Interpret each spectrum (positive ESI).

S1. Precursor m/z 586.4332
159.041(14)
306.122(15) (C18H16N3O2+)
418.250(31) (C26H32N3O2+)
474.311(100) (C30H40N3O2+)
475.314(40)
529.328(18)
530.374(53) (C34H48N3O2+ loss of C4H8)
531.376(21)
531.448(13)
586.440(31) (precursor)
Assignment: Best ion formula, uncertain: C38H56N3O2+. A better scan would help confirm this. It comes off at 11.7 min.

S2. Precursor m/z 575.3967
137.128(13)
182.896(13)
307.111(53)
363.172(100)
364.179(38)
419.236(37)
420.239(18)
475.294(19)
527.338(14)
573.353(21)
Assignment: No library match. Formula: undetermined. It comes off at 10.4 min.

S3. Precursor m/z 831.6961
108.063(5)
124.998(5) (C4HN2O3+)
165.113(16) (C7H17O4+)
168.115(5)
184.073(100) (C5H15NO4P+)
283.028(8)
355.066(11)
356.069(8)
373.085(6)
773.512(5)
Assignment: Best ion formula, uncertain: C47H96N2O7P+. It comes off at 13.2 min.

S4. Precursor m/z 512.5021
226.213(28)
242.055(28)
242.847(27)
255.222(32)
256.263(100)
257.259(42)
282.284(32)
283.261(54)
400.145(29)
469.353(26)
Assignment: Best ion formula, uncertain: C32H66NO3+. Much of the strong signal is not assigned to this ion. It comes off at 12.7 min.

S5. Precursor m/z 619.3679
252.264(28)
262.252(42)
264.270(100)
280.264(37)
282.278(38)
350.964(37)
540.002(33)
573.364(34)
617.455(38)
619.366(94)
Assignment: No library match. Formula: undetermined. Losses from the precursor: CH2O2 to 573.364. It comes off at 11.6 min.

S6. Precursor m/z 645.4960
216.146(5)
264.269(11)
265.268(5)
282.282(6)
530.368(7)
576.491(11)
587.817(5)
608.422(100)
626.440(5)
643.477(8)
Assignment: Best ion formula, uncertain: C35H70N2O6P+. Much of the strong signal is not assigned to this ion. It comes off at 11.8 min.

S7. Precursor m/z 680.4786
439.204(28) (C26H32O4P+)
495.265(73) (C30H40O4P+)
496.267(38)
551.329(100) (C34H48O4P+)
552.331(68)
607.391(99) (C38H56O4P+ loss of C4H11N)
608.392(52)
663.451(99) (C42H64O4P+ loss of NH3)
664.449(31) (C41H63NO4P+ loss of CH4)
677.408(72)
Assignment: Best ion formula, uncertain: C42H67NO4P+. It comes off at 12.8 min.

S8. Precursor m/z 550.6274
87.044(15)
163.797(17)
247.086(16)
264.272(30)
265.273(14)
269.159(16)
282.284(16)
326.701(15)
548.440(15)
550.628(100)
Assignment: Best ion formula, uncertain: C38H80N+. A better scan would help confirm this. Much of the strong signal is not assigned to this ion. It comes off at 12.1 min.

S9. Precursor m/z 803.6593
83.075(11)
86.104(11)
184.073(100) (C5H15NO4P+)
185.074(8)
186.080(8)
204.000(10)
235.809(8)
366.257(11)
659.596(13)
803.654(10)
Assignment: A weak lead: SM 40:1;O3, C45H91N2O7P, [M+H]+. A better scan would help confirm this. It comes off at 13.3 min.

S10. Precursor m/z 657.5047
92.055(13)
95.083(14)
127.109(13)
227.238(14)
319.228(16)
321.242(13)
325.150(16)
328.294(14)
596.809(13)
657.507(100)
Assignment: Best ion formula, uncertain: C39H70NaO6+. A better scan would help confirm this. It comes off at 11.8 min.

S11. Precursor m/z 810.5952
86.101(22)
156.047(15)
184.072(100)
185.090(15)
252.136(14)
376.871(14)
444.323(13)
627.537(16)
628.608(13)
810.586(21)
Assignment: Best ion formula, uncertain: C46H85NO8P+. A better scan would help confirm this. It comes off at 13.4 min.

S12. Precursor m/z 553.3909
263.197(6) (C15H28NaO2+)
312.172(4)
313.181(100)
314.184(18)
315.180(8)
550.630(4)
553.389(33) (precursor)
Assignment: Ion C30H58NaO5S+, likely [M+Na]+ of C30H58O5S; structure open. It comes off at 10.9 min.
Candidates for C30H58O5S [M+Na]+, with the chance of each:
  37% Didodecyl 3,3'-sulphinylbispropionate, CCCCCCCCCCCCOC(=O)CC[S+]([O-])CCC(=O)OCCCCCCCCCCCC
  63% not listed

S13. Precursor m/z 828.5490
79.876(10)
123.056(12)
124.089(19)
147.092(11)
165.113(23) (C7H17O4+)
166.100(100)
167.098(12)
264.309(11)
503.115(13)
685.436(12)
Assignment: Best ion formula, uncertain: C48H79NO8P+. A better scan would help confirm this. It comes off at 13.0 min.

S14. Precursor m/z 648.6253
234.173(9)
250.248(9)
262.251(20) (C18H32N+)
263.254(13)
264.267(100) (C18H34N+)
282.278(16) (C18H36NO+)
283.279(9)
397.316(9)
588.562(9)
646.633(15)
Assignment: Likely the lipid Cer 42:2;O2 (C42H81NO3, [M+H]+). It comes off at 10.3 min.

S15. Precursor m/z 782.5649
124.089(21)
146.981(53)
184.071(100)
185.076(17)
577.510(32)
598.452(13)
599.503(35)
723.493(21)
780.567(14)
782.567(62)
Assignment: Best ion formula, uncertain: C44H81NO8P+. It comes off at 13.2 min.

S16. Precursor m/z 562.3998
281.297(21)
282.279(100) (C18H36NO+)
283.285(8)
299.306(20)
309.327(18)
310.309(100) (C20H40NO+)
327.337(30)
363.171(12) (C20H28O4P+)
559.516(10)
560.525(16)
Assignment: Best ion formula, uncertain: C33H57NO4P+. It comes off at 10.4 min.
Candidates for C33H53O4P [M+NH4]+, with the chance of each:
  12% bis(2,4-ditert-butylphenyl) pentyl phosphate, CCCCCOP(=O)(Oc1ccc(C(C)(C)C)cc1C(C)(C)C)Oc1ccc(C(C)(C)C)cc1C(C)(C)C
  88% not listed

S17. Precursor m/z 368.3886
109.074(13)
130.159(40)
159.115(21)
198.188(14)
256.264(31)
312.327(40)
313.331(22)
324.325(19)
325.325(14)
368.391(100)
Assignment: Best ion formula, uncertain: C24H50NO+. It comes off at 11.1 min.

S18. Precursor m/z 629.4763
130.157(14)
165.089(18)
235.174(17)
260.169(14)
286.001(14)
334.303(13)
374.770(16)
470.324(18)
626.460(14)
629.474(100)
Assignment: Best ion formula, uncertain: C37H66NaO6+. A better scan would help confirm this. Much of the strong signal is not assigned to this ion. It comes off at 11.2 min.

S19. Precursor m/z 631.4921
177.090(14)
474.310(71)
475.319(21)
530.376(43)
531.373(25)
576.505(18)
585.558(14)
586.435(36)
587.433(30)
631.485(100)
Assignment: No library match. Formula: undetermined. Losses from the precursor: C2H7N to 586.435. It comes off at 11.8 min.

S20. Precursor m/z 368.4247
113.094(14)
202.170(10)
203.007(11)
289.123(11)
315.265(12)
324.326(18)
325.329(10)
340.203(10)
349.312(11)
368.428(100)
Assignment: Best ion formula, uncertain: C25H54N+. A better scan would help confirm this. It comes off at 12.3 min.

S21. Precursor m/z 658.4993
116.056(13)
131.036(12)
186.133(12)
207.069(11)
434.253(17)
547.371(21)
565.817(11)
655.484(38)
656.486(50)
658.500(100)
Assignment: Best ion formula, uncertain: C38H69NNaO6+. Another ion of the same compound would help confirm this. It comes off at 11.5 min.

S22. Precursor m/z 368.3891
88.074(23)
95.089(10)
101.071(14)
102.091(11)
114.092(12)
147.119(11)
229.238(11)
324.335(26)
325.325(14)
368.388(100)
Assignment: Best ion formula, uncertain: C24H50NO+. It comes off at 11.8 min.

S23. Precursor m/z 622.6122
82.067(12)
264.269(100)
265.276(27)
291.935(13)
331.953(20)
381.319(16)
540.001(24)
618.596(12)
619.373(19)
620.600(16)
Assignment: Likely the lipid Cer 40:1;O2 (C40H79NO3, [M+H]+). It comes off at 10.7 min.

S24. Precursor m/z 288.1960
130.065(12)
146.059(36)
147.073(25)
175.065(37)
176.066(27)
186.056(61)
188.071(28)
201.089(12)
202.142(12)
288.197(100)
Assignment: The ion is C18H26NO2+. Much of the strong signal is not assigned to this ion. It comes off at 11.6 min.

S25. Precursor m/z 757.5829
148.067(7)
159.120(9)
181.081(7)
184.074(100) (C5H15NO4P+)
299.062(19)
313.111(8)
355.079(10)
359.027(9)
430.089(7)
757.591(20) (precursor)
Assignment: A weak lead: SM 37:3;O3, C42H81N2O7P, [M+H]+. It comes off at 11.9 min.

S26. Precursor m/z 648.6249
111.120(12)
158.156(10)
165.087(9)
264.267(100) (C18H34N+)
265.270(21)
280.263(17) (C18H34NO+)
282.280(16) (C18H36NO+)
602.335(11)
609.433(11)
627.618(10)
Assignment: Likely the lipid Cer 42:2;O2 (C42H81NO3, [M+H]+). It comes off at 11.7 min.

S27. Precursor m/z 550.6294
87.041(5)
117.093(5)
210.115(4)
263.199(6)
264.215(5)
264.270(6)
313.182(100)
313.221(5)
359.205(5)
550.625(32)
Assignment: Best ion formula, uncertain: C38H80N+. Much of the strong signal is not assigned to this ion. It comes off at 11.1 min.

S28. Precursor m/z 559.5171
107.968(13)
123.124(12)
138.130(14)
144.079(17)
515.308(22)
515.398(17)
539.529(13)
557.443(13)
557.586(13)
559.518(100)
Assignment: Best ion formula, uncertain: C34H68N2NaO2+. Another ion of the same compound would help confirm this. It comes off at 11.1 min.

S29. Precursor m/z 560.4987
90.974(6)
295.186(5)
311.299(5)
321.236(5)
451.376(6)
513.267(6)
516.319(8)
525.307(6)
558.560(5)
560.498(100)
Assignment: The ion is C34H67NNaO3+. Another ion of the same compound would help confirm this. It comes off at 12.5 min.

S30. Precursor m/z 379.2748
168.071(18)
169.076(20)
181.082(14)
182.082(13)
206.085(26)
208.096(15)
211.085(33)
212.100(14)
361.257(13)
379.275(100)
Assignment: Best ion formula, uncertain: C25H35N2O+. It comes off at 10.4 min.

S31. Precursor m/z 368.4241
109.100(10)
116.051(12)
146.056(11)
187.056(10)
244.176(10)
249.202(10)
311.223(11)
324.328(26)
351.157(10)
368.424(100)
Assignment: The ion is C25H54N+. A better scan would help confirm this. It comes off at 12.8 min.

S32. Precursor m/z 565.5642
264.269(12) (C18H34N+)
281.295(23) (C18H37N2+)
282.278(100) (C18H36NO+)
283.283(20)
299.306(25) (C18H39N2O+)
310.311(61) (C20H40NO+)
311.312(34)
327.336(22) (C20H43N2O+)
562.321(13)
563.335(10)
Assignment: Likely N-[2-(hexadecanoylamino)ethyl]octadecanamide, CCCCCCCCCCCCCCCCCC(=O)NCCNC(=O)CCCCCCCCCCCCCCC or a close isomer (C36H72N2O2, [M+H]+). Likely class: Fatty Acyls. It comes off at 10.8 min.
Candidates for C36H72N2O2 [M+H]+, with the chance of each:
  74% N-[2-(hexadecanoylamino)ethyl]octadecanamide, CCCCCCCCCCCCCCCCCC(=O)NCCNC(=O)CCCCCCCCCCCCCCC
  26% not listed

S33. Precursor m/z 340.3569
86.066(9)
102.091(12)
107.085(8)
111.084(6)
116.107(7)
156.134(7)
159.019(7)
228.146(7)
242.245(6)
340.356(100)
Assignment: Best ion formula, uncertain: C22H46NO+. It comes off at 10.7 min.

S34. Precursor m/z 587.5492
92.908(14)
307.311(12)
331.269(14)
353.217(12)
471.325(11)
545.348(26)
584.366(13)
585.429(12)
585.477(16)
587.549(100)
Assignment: Best ion formula, uncertain: C36H72N2NaO2+. Another ion of the same compound would help confirm this. It comes off at 11.0 min.

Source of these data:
Study organism: Homo sapiens
Instrument: maXis
Preparation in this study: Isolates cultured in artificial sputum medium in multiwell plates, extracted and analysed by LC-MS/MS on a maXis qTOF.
Medium: artificial sputum medium
Material: culture
Dataset: CF Strains ASM Media
Tags: Cystic Fibrosis, isolates, pathogen
